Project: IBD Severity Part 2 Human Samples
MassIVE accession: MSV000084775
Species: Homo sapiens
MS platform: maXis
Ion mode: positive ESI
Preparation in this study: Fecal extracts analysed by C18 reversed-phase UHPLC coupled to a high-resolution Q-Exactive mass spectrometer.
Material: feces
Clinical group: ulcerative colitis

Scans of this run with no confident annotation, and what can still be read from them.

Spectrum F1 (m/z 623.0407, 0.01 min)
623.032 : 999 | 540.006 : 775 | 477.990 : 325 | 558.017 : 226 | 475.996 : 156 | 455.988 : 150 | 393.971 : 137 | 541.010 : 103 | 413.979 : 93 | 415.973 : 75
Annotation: Likely inorganic or metal-containing ion. This scan alone may not settle the call. Confidence 0.74.

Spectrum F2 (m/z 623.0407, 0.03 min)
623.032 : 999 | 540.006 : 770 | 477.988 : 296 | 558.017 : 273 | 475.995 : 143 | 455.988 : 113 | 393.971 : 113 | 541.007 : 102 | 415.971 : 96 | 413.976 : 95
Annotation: Likely inorganic or metal-containing ion. This scan alone may not settle the call. Confidence 0.67.

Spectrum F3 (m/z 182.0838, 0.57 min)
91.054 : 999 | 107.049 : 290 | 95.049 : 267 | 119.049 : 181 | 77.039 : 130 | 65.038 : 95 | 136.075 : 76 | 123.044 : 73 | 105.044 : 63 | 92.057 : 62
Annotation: Ion formula probably C9H12NO3+. This scan alone may not settle the call. Confidence 0.77.
Fragment ions: 136.075 = C8H10NO+ loss of CH2O2 | 123.044 = C7H7O2+ loss of C2H5NO | 119.049 = C8H7O+ loss of CH5NO2 | 107.049 = C7H7O+ loss of C2H5NO2 | 95.049 = C6H7O+ loss of C3H5NO2 | 91.054 = C7H7+ loss of C2H5NO3 | 77.039 = C6H5+ | 65.038 = C5H5+

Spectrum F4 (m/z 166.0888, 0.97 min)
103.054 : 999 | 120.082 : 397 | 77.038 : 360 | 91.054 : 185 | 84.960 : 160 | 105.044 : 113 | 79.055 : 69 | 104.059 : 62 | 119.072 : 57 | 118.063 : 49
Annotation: Likely Phenylalanine, NC(Cc1ccccc1)C(=O)O (C9H11NO2, [M+H]+). Confidence 0.87.
Fragment ions: 120.082 = C8H10N+ phenylalanine immonium | 118.063 = C8H8N+ loss of CH4O2 | 103.054 = C8H7+ loss of CH5NO2 | 91.054 = C7H7+ benzyl/tropylium | 79.055 = C6H7+ from *c1ccccc1 | 77.038 = C6H5+ phenyl
Candidates for C9H11NO2 [M+H]+, with the chance of each: Phenylalanine, NC(Cc1ccccc1)C(=O)O: 87% | other: 13%

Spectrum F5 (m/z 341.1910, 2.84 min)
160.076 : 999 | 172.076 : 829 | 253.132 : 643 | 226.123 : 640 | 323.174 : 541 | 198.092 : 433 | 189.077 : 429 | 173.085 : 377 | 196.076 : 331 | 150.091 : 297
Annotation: [M+H]+ of C20H24N2O3; best candidate, uncertain: 3-hydroxyquinidine, C=CC1(O)CN2CCC1CC2C(O)c1ccnc2ccc(OC)cc12. Confidence 0.52.
Fragment ions: 323.174 = C20H23N2O2+ loss of H2O | 253.132 = C16H17N2O+ loss of C4H8O2 | 226.123 = C15H16NO+ | 198.092 = C13H12NO+ | 196.076 = C13H10NO+ | 172.076 = C11H10NO+ | 160.076 = C10H10NO+ | 150.091 = C9H12NO+
Candidates for C20H24N2O3 [M+H]+, with the chance of each: 3-hydroxyquinidine, C=CC1(O)CN2CCC1CC2C(O)c1ccnc2ccc(OC)cc12: 52% | C=CC1C2CCN(C1O)C(C(O)c1ccnc3ccc(OC)cc13)C2: 4% | other: 44%

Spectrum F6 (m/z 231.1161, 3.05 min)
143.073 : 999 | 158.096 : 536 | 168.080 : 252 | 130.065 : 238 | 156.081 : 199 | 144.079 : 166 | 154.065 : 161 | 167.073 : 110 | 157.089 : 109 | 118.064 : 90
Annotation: Likely Tetrahydroharman-3-carboxylic acid, CC1NC(C(=O)O)Cc2c1[nH]c1ccccc21 (C13H14N2O2, [M+H]+). This scan alone may not settle the call. Confidence 0.73.
Fragment ions: 168.080 = C12H10N+ loss of CH5NO2 | 158.096 = C11H12N+ loss of C2H3NO2 | 156.081 = C11H10N+ loss of C2H5NO2 | 154.065 = C11H8N+ loss of C2H7NO2 | 130.065 = C9H8N+ indolylmethyl (quinolinium) | 118.064 = C8H8N+
Candidates for C13H14N2O2 [M+H]+, with the chance of each: Tetrahydroharman-3-carboxylic acid, CC1NC(C(=O)O)Cc2c1[nH]c1ccccc21: 73% | other: 27%

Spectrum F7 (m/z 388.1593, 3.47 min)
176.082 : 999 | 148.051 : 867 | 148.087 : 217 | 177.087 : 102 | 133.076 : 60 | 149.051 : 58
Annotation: [M+H]+ of C19H22ClN5O2; best candidate, uncertain: 4'-hydroxytrazodone, O=c1n(CCCN2CCN(c3ccc(O)c(Cl)c3)CC2)nc2ccccn12. Confidence 0.62.
Candidates for C19H22ClN5O2 [M+H]+, with the chance of each: 4'-hydroxytrazodone, O=c1n(CCCN2CCN(c3ccc(O)c(Cl)c3)CC2)nc2ccccn12: 62% | O=c1n(CCC[N+]2([O-])CCN(c3cccc(Cl)c3)CC2)nc2ccccn12: 4% | other: 34%

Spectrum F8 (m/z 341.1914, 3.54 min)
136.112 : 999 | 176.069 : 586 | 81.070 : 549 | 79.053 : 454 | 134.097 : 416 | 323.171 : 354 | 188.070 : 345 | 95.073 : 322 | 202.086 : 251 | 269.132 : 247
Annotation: Ion formula probably C20H25N2O3+. Confidence 0.72.
Fragment ions: 323.171 = C20H23N2O2+ loss of H2O | 202.086 = C12H12NO2+ | 188.070 = C11H10NO2+ | 176.069 = C10H10NO2+ | 136.112 = C9H14N+ | 134.097 = C9H12N+ | 81.070 = C6H9+ | 79.053 = C6H7+
Candidates for C20H24N2O3 [M+H]+, with the chance of each: C=CC1CN2CCC1CC2C(O)c1cc[n+]([O-])c2ccc(OC)cc12: 5% | C=CC1CN2CCC1CC2C(O)c1cc(=O)[nH]c2ccc(OC)cc12: 5% | C=CC1CN2CCC1CC2C(O)C1=c2cc(OC)ccc2=NC(=O)C1: 3% | other: 87%

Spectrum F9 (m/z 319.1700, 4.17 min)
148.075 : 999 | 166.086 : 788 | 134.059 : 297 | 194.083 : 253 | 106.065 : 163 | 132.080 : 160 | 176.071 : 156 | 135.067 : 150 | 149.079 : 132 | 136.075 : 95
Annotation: Likely formula C17H22N2O4 ([M+H]+, ion C17H23N2O4+). Confidence 0.87.
Fragment ions: 176.071 = C10H10NO2+ | 166.086 = C9H12NO2+ | 148.075 = C9H10NO+ | 136.075 = C8H10NO+ | 134.059 = C8H8NO+ | 132.080 = C9H10N+ | 106.065 = C7H8N+

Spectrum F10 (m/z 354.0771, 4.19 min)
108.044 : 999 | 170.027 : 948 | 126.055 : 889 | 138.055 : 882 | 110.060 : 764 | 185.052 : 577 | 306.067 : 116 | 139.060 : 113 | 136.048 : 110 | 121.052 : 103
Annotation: Likely 4'-O-Demethyl pantoprazole sulfide, COc1c(CSc2nc3ccc(OC(F)F)cc3[nH]2)[nH]ccc1=O (C15H13F2N3O3S, [M+H]+). Confidence 0.84.
Fragment ions: 306.067 = C14H10F2N3O3+ loss of CH4S | 136.048 = C6H6N3O+
Candidates for C15H13F2N3O3S [M+H]+, with the chance of each: 4'-O-Demethyl pantoprazole sulfide, COc1c(CSc2nc3ccc(OC(F)F)cc3[nH]2)[nH]ccc1=O: 84% | other: 16%

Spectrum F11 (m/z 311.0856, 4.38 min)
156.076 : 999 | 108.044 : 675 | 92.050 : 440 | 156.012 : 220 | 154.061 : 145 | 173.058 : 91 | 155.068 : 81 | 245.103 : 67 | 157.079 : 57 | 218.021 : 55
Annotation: [M+H]+ of C12H14N4O4S; best candidate, uncertain: Sulfadimethoxine, COc1cc(NS(=O)(=O)c2ccc(N)cc2)nc(OC)n1. This scan alone may not settle the call. Confidence 0.54.
Fragment ions: 245.103 = C12H13N4O2+ loss of H2O2S | 218.021 = C6H8N3O4S+ loss of C6H7N | 156.076 = C6H10N3O2+ | 156.012 = C6H6NO2S+ | 154.061 = C6H8N3O2+ | 108.044 = C6H6NO+ | 92.050 = C6H6N+
Candidates for C12H14N4O4S [M+H]+, with the chance of each: Sulfadimethoxine, COc1cc(NS(=O)(=O)c2ccc(N)cc2)nc(OC)n1: 54% | sulphamoprine, COc1cc(OC)nc(NS(=O)(=O)c2ccc(N)cc2)n1: 6% | Sulfadoxine, COc1ncnc(NS(=O)(=O)c2ccc(N)cc2)c1OC: 3% | other: 37%

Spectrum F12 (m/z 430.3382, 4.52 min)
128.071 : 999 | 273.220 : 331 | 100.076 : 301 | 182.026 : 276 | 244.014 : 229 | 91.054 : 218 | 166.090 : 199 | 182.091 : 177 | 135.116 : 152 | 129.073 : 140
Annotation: Composition C27H44NO3+; not identified further. This scan alone may not settle the call. Confidence 0.93.
Fragment ions: 273.220 = C19H29O+ | 135.116 = C10H15+ | 128.071 = C6H10NO2+ | 100.076 = C5H10NO+ | 91.054 = C7H7+

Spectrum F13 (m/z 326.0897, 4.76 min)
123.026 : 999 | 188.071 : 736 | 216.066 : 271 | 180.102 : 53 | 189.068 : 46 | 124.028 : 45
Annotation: Ion formula probably C18H16NO3S+.

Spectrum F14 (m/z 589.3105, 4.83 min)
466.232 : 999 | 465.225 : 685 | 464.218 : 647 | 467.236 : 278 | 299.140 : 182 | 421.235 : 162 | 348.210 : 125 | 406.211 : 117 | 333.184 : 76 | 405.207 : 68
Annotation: Likely formula C33H40N4O6 ([M+H]+, ion C33H41N4O6+). Class: Tetrapyrroles and derivatives. This scan alone may not settle the call. Confidence 0.73.
Fragment ions: 465.225 = C28H33O6+ | 348.210 = C15H30N3O6+ | 333.184 = C23H25O2+
Candidates for C33H40N4O6 [M+H]+, with the chance of each: CC=C1C(=CC2=NC(=Cc3[nH]c(CC4NC(=O)C(CC)=C4C)c(C)c3CCC(=O)O)C(CCC(=O)O)=C2C)NC(=O)C1C (in silico): 10% | other: 90%

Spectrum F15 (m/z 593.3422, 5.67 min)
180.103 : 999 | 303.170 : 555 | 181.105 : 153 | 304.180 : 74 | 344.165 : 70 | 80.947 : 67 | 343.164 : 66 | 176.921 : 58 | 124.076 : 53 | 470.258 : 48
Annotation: [M+H]+ of C33H44N4O6; best candidate, uncertain: Urobilinogen, CCC1=C(C)C(Cc2[nH]c(Cc3[nH]c(CC4NC(=O)C(C)=C4CC)c(C)c3CCC(=O)O)c(CCC(=O)O)c2C)NC1=O. Class: Tetrapyrroles and derivatives. Confidence 0.64.
Fragment ions: 470.258 = C26H36N3O5+ | 344.165 = C23H22NO2+ | 304.180 = C20H22N3+ | 180.103 = C10H14NO2+ | 124.076 = C7H10NO+
Candidates for C33H44N4O6 [M+H]+, with the chance of each: Urobilinogen, CCC1=C(C)C(Cc2[nH]c(Cc3[nH]c(CC4NC(=O)C(C)=C4CC)c(C)c3CCC(=O)O)c(CCC(=O)O)c2C)NC1=O: 64% | CCC1=C(C)C(Cc2[nH]c(Cc3[nH]c(CC4NC(=O)C(CC)=C4C)c(C)c3CCC(=O)O)c(CCC(=O)O)c2C)NC1=O: 6% | other: 30%

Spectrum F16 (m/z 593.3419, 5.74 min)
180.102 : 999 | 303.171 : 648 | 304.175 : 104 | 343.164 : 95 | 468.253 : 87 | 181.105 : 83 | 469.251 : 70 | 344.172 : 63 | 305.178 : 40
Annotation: Ion formula probably C33H45N4O6+. This scan alone may not settle the call. Confidence 0.60.
Fragment ions: 468.253 = C31H34NO3+ | 344.172 = C22H22N3O+ | 180.102 = C10H14NO2+
Candidates for C33H44N4O6 [M+H]+, with the chance of each: Urobilinogen, CCC1=C(C)C(Cc2[nH]c(Cc3[nH]c(CC4NC(=O)C(C)=C4CC)c(C)c3CCC(=O)O)c(CCC(=O)O)c2C)NC1=O: 25% | CCC1=C(C)C(Cc2[nH]c(Cc3[nH]c(CC4NC(=O)C(CC)=C4C)c(C)c3CCC(=O)O)c(CCC(=O)O)c2C)NC1=O: 8% | other: 67%

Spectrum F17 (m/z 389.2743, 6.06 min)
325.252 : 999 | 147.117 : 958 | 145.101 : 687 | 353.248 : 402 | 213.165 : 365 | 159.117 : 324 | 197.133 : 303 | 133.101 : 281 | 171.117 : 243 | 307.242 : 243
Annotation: [M+H]+ of C24H36O4; best candidate, uncertain: 3,12-Diketocholanic acid, CC(CCC(=O)O)C1CCC2C3CCC4CC(=O)CCC4(C)C3CC(=O)C12C. Class: Steroids and steroid derivatives. Confidence 0.68.
Fragment ions: 353.248 = C24H33O2+ loss of 2 H2O | 325.252 = C23H33O+ loss of CH2O2 + H2O | 307.242 = C23H31+ loss of CH6O4 | 213.165 = C16H21+ | 197.133 = C15H17+ | 171.117 = C13H15+ | 159.117 = C12H15+ | 147.117 = C11H15+ | 145.101 = C11H13+ | 133.101 = C10H13+
Candidates for C24H36O4 [M+H]+, with the chance of each: 3,12-Diketocholanic acid, CC(CCC(=O)O)C1CCC2C3CCC4CC(=O)CCC4(C)C3CC(=O)C12C: 68% | 7,12-Dioxo-5beta-cholan-24-oic acid, CC(CCC(=O)O)C1CCC2C3C(=O)CC4CCCCC4(C)C3CC(=O)C12C: 3% | other: 29%

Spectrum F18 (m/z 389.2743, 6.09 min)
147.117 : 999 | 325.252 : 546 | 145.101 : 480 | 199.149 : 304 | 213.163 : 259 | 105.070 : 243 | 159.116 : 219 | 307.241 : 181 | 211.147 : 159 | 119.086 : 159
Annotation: [M+H]+ of C24H36O4; best candidate, uncertain: 3,12-Diketocholanic acid, CC(CCC(=O)O)C1CCC2C3CCC4CC(=O)CCC4(C)C3CC(=O)C12C. Confidence 0.69.
Fragment ions: 325.252 = C23H33O+ loss of CH2O2 + H2O | 307.241 = C23H31+ loss of CH6O4 | 213.163 = C16H21+ | 211.147 = C16H19+ | 199.149 = C15H19+ | 159.116 = C12H15+ | 147.117 = C11H15+ | 145.101 = C11H13+ | 119.086 = C9H11+ | 105.070 = C8H9+
Candidates for C24H36O4 [M+H]+, with the chance of each: 3,12-Diketocholanic acid, CC(CCC(=O)O)C1CCC2C3CCC4CC(=O)CCC4(C)C3CC(=O)C12C: 69% | 7,12-Dioxo-5beta-cholan-24-oic acid, CC(CCC(=O)O)C1CCC2C3C(=O)CC4CCCCC4(C)C3CC(=O)C12C: 3% | other: 28%

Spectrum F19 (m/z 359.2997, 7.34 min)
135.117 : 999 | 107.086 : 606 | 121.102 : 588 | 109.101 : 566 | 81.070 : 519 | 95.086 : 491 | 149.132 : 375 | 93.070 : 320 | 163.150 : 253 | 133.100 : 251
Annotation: Ion formula probably C24H39O2+. Confidence 0.80.
Fragment ions: 149.132 = C11H17+ | 135.117 = C10H15+ | 133.100 = C10H13+ | 121.102 = C9H13+ | 109.101 = C8H13+ | 107.086 = C8H11+ | 95.086 = C7H11+ | 93.070 = C7H9+ | 81.070 = C6H9+

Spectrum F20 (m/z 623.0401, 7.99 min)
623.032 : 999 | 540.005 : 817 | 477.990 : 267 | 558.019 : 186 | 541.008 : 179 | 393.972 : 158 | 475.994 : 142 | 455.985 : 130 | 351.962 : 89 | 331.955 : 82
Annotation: Likely inorganic or metal-containing ion. This scan alone may not settle the call. Confidence 0.76.

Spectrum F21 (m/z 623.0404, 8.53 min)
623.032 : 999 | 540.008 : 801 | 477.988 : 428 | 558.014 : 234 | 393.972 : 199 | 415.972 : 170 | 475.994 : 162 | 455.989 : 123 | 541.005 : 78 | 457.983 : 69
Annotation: Likely inorganic or metal-containing ion. This scan alone may not settle the call. Confidence 0.76.

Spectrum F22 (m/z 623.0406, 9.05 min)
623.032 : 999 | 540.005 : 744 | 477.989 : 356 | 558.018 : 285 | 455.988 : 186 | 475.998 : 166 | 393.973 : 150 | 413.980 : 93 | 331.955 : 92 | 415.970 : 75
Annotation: Likely inorganic or metal-containing ion. This scan alone may not settle the call. Confidence 0.77.

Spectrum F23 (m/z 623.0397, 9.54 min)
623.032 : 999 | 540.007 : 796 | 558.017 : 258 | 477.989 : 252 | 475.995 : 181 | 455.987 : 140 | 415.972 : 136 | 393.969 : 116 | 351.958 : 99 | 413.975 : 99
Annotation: Likely inorganic or metal-containing ion. This scan alone may not settle the call. Confidence 0.75.

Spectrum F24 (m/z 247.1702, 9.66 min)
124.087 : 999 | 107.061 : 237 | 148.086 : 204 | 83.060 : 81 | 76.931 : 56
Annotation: Ion formula probably C12H19N6+. Confidence 0.74.
Fragment ions: 148.086 = C8H10N3+ loss of C4H9N3 | 124.087 = C6H10N3+ | 107.061 = C6H7N2+ | 83.060 = C4H7N2+

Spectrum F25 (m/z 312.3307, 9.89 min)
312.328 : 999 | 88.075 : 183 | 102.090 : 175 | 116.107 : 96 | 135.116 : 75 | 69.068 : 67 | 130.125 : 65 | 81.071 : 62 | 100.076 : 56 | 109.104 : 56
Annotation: Ion formula probably C20H42NO+. This scan alone may not settle the call. Confidence 0.73.
Fragment ions: 135.116 = C10H15+ | 116.107 = C6H14NO+ | 102.090 = C5H12NO+ | 100.076 = C5H10NO+ | 88.075 = C4H10NO+ | 81.071 = C6H9+ | 69.068 = C5H9+
Candidates for C20H41NO [M+H]+, with the chance of each: Icosanamide, CCCCCCCCCCCCCCCCCCCC(N)=O: 16% | other: 84%

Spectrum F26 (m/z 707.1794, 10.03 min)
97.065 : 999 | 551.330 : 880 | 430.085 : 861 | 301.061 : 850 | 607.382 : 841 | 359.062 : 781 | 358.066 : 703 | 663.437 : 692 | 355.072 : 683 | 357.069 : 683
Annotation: Ion formula probably C30H36NaO18+. Another ion of the same compound would help confirm this. Confidence 0.70.
Fragment ions: 97.065 = C6H9O+

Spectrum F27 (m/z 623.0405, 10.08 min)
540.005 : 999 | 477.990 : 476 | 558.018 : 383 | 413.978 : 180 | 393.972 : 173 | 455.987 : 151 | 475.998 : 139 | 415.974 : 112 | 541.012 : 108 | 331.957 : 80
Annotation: Likely inorganic or metal-containing ion. This scan alone may not settle the call. Confidence 0.75.

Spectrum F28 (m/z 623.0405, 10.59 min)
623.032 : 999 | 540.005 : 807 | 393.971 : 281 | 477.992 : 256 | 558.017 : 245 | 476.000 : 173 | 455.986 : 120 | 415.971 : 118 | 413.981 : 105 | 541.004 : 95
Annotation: Likely inorganic or metal-containing ion. This scan alone may not settle the call. Confidence 0.74.

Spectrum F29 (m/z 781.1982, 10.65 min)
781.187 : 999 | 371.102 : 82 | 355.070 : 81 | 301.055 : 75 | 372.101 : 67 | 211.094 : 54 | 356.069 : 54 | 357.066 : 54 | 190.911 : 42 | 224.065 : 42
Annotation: Likely siloxane background ion. This scan alone may not settle the call. Confidence 0.93.

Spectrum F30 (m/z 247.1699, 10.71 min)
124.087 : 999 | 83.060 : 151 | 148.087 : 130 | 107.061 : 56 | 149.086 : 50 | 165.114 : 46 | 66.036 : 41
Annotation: Ion formula probably C12H19N6+. Confidence 0.74.
Fragment ions: 165.114 = C8H13N4+ loss of C4H6N2 | 148.087 = C8H10N3+ loss of C4H9N3 | 124.087 = C6H10N3+ | 107.061 = C6H7N2+ | 83.060 = C4H7N2+

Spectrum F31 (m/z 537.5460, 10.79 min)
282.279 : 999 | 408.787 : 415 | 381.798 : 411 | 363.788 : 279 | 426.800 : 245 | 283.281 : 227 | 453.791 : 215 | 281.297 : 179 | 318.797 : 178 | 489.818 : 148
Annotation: Likely inorganic or metal-containing ion. Confidence 0.80.

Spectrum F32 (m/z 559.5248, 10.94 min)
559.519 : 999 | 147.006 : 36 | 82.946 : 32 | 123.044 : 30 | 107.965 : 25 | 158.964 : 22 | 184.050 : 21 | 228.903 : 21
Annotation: Composition C34H68N2NaO2+; not identified further. Another ion of the same compound would help confirm this.

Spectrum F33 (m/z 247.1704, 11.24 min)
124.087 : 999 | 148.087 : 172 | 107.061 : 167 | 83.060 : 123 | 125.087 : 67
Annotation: Ion formula probably C12H19N6+. Confidence 0.74.
Fragment ions: 148.087 = C8H10N3+ loss of C4H9N3 | 124.087 = C6H10N3+ | 107.061 = C6H7N2+ | 83.060 = C4H7N2+

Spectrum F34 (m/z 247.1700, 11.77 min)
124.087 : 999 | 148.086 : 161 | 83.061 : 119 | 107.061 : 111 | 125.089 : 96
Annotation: Ion formula probably C12H19N6+. Confidence 0.74.
Fragment ions: 148.086 = C8H10N3+ loss of C4H9N3 | 124.087 = C6H10N3+ | 107.061 = C6H7N2+ | 83.061 = C4H7N2+
